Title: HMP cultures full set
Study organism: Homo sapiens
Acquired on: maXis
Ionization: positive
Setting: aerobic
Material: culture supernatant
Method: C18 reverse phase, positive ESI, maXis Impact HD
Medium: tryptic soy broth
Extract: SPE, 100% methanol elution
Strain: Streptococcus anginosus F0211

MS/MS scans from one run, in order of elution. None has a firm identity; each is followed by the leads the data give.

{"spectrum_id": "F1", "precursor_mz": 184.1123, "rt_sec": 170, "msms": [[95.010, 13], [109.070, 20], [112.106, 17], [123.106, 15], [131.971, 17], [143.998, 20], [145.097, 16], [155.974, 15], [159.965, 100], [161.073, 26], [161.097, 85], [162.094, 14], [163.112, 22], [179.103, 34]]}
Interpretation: Unassigned.

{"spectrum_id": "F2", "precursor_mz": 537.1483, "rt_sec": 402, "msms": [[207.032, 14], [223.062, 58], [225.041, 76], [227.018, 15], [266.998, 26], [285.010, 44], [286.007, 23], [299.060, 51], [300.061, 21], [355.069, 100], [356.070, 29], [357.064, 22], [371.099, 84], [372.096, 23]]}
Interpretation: Likely siloxane background ion. Confidence 0.95.

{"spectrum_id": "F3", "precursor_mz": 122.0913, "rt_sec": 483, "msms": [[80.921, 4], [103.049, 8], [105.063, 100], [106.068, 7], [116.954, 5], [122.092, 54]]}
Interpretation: Tentative composition C3H12N3O2+. This scan alone may not settle the call.

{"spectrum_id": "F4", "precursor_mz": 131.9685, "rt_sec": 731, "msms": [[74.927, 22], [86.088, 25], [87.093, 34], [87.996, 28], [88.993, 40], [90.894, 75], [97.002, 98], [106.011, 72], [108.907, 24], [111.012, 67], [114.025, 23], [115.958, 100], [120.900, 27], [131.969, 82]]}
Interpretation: Likely inorganic or metal-containing ion. This scan alone may not settle the call. Confidence 0.75.

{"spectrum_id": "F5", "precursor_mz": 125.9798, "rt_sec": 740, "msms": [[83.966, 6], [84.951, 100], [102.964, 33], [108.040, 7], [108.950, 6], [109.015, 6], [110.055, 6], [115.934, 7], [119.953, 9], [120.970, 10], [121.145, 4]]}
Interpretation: Likely inorganic or metal-containing ion. Confidence 0.80.

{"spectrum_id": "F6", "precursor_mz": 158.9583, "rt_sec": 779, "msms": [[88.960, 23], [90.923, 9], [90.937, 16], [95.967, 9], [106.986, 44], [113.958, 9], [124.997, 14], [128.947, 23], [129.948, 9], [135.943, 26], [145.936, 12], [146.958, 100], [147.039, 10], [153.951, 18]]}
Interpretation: Likely inorganic or metal-containing ion. This scan alone may not settle the call. Confidence 0.76.
